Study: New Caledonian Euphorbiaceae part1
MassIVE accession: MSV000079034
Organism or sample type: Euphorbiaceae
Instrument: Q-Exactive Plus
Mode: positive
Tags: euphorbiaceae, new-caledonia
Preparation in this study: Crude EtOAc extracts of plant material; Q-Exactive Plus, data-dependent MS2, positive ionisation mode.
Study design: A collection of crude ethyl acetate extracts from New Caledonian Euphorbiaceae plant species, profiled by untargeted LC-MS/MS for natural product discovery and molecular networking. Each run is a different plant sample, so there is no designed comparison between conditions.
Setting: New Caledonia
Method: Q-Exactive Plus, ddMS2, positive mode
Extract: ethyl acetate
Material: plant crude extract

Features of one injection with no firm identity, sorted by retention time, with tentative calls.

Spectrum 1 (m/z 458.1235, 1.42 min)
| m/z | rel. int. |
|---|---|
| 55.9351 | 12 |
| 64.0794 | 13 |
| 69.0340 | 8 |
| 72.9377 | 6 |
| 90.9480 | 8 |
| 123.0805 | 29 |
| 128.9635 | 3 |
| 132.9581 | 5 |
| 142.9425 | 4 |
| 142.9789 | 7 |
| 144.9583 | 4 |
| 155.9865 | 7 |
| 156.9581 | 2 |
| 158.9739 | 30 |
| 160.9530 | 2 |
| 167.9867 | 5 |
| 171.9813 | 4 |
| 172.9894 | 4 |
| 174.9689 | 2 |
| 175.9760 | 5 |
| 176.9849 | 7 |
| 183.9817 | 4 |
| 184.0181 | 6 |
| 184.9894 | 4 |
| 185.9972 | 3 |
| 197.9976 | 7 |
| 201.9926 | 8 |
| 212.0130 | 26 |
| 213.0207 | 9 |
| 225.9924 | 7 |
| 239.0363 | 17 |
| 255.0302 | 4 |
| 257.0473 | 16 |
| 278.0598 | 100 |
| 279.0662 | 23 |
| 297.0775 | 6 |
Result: Likely iron adduct ion: FeC16H33NO8Cl+.

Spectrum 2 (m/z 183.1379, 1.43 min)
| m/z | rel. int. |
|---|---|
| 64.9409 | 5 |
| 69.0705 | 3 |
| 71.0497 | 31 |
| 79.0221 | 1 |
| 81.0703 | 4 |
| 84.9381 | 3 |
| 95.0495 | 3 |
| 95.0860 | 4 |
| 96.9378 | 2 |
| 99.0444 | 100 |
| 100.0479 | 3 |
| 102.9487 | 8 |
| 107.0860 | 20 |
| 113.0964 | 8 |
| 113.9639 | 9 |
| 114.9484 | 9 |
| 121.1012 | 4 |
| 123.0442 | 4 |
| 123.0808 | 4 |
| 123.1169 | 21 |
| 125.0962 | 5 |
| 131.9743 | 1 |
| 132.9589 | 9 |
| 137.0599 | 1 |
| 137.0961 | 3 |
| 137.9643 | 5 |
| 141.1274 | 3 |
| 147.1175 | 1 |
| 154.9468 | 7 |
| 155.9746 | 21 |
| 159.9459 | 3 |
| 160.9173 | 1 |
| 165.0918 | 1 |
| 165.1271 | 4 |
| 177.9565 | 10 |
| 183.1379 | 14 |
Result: Low-mass fragments fit 125.0962 C8H13O+, 123.1169 C9H15+, 113.0964 C7H13O+, 107.0860 C8H11+, 99.0444 C5H7O2+, 71.0497 C4H7O+.

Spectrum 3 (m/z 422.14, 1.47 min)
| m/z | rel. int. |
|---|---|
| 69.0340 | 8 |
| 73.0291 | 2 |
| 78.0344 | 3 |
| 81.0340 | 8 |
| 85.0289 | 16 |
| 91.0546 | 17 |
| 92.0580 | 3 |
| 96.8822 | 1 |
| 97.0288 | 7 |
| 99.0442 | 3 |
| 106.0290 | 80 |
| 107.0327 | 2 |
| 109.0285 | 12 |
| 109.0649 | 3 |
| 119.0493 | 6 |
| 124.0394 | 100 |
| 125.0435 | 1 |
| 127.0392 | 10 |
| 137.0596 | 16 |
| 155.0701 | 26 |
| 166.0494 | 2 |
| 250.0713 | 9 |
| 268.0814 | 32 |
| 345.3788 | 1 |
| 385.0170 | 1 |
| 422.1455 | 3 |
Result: Low-mass fragments fit 155.0701 C8H11O3+, 127.0392 C6H7O3+, 124.0394 C6H6NO2+, 109.0285 C6H5O2+, 97.0288 C5H5O2+, 91.0546 C7H7+, 85.0289 C4H5O2+, 81.0340 C5H5O+, 69.0340 C4H5O+.

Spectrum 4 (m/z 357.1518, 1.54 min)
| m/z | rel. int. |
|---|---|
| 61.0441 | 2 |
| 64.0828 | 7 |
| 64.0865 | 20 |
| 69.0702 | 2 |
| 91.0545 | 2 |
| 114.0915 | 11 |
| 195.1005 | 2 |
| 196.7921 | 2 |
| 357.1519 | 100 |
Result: Low-mass fragments fit 114.0915 C6H12NO+, 91.0545 C7H7+, 69.0702 C5H9+.

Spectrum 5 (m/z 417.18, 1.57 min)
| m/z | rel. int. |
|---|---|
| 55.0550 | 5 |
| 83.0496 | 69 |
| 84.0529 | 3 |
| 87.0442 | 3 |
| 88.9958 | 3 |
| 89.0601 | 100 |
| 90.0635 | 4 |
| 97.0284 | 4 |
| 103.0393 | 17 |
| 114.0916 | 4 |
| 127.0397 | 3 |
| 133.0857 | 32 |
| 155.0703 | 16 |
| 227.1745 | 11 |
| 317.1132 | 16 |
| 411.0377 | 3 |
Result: Low-mass fragments fit 155.0703 C8H11O3+, 103.0393 C4H7O3+, 89.0601 C4H9O2+, 83.0496 C5H7O+.

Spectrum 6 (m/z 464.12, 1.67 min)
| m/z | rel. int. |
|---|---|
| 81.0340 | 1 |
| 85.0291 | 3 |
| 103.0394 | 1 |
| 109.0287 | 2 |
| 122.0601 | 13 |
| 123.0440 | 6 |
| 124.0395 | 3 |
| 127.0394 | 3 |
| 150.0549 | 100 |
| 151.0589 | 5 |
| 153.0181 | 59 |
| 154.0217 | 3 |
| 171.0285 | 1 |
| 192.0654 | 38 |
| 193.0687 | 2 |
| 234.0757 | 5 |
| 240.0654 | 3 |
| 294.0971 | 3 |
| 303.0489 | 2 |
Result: Low-mass fragments fit 123.0440 C7H7O2+, 122.0601 C7H8NO+.

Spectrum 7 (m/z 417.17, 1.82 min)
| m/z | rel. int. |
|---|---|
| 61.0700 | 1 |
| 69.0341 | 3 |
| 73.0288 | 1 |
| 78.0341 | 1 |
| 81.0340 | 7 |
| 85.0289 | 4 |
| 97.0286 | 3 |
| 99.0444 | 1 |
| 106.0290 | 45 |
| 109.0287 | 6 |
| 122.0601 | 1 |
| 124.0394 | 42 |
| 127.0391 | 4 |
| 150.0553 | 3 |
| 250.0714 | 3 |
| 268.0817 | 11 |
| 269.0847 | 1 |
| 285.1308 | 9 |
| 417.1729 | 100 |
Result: Low-mass fragments fit 127.0391 C6H7O3+, 124.0394 C6H6NO2+, 109.0287 C6H5O2+, 97.0286 C5H5O2+, 85.0289 C4H5O2+, 81.0340 C5H5O+, 69.0341 C4H5O+.

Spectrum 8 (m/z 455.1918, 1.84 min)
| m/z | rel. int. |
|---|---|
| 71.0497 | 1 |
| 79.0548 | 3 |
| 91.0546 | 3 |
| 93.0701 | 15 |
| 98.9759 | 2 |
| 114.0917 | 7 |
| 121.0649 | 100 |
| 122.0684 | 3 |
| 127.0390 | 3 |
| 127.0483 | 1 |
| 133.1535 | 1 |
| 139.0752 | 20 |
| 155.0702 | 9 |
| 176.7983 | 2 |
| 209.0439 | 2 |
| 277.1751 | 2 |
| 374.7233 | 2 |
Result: Low-mass fragments fit 155.0702 C8H11O3+, 121.0649 C8H9O+, 114.0917 C6H12NO+, 93.0701 C7H9+.

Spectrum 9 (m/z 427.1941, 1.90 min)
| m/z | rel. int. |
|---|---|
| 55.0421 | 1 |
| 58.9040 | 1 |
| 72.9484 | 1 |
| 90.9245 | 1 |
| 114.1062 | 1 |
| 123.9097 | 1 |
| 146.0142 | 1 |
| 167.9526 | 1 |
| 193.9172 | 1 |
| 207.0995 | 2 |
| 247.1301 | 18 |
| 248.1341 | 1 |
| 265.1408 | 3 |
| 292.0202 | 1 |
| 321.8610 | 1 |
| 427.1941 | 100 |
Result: Unknown.

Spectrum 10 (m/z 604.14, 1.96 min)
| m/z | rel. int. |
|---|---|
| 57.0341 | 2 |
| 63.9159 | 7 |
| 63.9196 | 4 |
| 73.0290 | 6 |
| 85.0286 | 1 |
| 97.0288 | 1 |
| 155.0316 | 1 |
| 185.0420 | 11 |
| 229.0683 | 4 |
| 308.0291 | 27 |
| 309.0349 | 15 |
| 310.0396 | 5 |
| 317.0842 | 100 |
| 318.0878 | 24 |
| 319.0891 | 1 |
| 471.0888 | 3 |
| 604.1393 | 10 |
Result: Low-mass fragments fit 73.0290 C3H5O2+.

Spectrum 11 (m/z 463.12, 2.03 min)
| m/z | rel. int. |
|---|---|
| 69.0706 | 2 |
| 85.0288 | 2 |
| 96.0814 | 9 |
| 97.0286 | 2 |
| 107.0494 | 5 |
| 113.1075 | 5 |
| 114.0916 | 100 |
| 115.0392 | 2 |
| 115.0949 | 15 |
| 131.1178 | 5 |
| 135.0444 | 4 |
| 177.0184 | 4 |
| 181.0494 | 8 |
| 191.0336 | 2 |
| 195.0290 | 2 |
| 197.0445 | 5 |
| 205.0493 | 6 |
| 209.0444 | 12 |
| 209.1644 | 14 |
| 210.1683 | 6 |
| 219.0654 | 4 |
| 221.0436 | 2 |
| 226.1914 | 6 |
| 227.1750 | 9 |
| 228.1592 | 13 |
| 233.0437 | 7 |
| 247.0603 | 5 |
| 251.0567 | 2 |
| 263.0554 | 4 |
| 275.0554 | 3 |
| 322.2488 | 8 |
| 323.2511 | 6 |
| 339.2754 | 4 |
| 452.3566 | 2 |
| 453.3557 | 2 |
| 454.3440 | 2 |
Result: Low-mass fragments fit 131.1178 C6H15N2O+, 114.0916 C6H12NO+, 107.0494 C7H7O+, 96.0814 C6H10N+.

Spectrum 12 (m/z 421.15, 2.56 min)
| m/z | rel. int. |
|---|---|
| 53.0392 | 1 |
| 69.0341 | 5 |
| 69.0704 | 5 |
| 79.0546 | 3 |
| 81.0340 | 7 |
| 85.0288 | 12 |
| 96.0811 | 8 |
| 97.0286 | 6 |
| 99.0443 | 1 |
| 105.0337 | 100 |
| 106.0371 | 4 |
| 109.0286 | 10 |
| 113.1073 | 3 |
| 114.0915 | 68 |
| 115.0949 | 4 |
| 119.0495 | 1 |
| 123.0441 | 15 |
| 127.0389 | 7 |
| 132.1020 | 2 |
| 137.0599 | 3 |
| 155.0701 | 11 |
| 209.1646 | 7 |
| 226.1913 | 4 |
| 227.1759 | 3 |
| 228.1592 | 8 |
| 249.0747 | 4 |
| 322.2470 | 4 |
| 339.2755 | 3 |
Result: Low-mass fragments fit 155.0701 C8H11O3+, 127.0389 C6H7O3+, 123.0441 C7H7O2+, 114.0915 C6H12NO+, 109.0286 C6H5O2+, 97.0286 C5H5O2+, 96.0811 C6H10N+, 85.0288 C4H5O2+, 81.0340 C5H5O+.

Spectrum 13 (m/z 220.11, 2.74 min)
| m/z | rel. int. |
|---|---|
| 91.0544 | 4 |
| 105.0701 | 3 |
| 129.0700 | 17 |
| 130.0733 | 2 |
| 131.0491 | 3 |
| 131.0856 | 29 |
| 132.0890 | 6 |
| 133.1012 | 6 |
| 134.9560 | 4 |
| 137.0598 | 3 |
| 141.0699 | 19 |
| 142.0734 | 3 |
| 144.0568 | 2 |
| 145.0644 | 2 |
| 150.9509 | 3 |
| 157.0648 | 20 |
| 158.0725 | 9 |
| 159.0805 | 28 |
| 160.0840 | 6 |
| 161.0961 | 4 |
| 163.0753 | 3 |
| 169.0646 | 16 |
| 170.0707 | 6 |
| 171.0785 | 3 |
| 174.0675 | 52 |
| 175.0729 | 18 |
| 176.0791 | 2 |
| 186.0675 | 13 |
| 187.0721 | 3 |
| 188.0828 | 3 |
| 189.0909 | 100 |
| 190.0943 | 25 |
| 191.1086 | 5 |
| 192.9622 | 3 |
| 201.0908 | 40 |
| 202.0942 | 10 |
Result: Low-mass fragments fit 141.0699 C11H9+, 131.0856 C10H11+, 129.0700 C10H9+.

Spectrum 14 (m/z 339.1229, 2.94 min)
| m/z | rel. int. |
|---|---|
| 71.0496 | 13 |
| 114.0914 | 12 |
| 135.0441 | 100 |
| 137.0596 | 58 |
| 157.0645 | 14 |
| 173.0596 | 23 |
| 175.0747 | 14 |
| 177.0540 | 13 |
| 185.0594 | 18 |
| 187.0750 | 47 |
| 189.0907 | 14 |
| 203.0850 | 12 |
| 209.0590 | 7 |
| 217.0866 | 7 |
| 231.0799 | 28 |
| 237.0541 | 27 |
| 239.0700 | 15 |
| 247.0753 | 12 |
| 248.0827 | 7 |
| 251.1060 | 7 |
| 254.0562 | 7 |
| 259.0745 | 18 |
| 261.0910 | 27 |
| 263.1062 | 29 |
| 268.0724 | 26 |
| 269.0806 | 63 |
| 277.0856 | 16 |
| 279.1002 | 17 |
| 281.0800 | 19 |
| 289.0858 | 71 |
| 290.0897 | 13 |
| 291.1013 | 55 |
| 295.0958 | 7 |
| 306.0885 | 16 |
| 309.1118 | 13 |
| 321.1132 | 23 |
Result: Low-mass fragments fit 114.0914 C6H12NO+, 71.0496 C4H7O+.

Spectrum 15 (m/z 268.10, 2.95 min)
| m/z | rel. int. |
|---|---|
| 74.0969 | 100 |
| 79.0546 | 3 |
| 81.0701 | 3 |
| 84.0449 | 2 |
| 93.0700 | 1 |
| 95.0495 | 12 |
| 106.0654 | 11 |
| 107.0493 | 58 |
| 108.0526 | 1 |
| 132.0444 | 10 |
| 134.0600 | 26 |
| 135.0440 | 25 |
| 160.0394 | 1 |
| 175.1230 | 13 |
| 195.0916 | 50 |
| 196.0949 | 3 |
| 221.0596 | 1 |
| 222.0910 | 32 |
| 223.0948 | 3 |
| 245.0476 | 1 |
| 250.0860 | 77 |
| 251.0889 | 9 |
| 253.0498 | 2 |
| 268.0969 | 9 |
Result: Low-mass fragments fit 107.0493 C7H7O+, 106.0654 C7H8N+, 95.0495 C6H7O+, 74.0969 C4H12N+.

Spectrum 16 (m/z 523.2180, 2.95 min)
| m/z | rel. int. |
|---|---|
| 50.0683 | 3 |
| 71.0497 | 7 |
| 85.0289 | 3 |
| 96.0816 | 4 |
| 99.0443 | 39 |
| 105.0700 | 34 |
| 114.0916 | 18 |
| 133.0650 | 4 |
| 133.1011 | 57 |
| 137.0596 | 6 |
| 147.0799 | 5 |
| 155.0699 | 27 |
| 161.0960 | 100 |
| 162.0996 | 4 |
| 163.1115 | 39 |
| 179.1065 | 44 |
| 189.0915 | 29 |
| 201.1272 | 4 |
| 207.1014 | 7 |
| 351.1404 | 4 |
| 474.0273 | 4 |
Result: Low-mass fragments fit 163.1115 C11H15O+, 114.0916 C6H12NO+, 105.0700 C8H9+, 99.0443 C5H7O2+, 71.0497 C4H7O+.
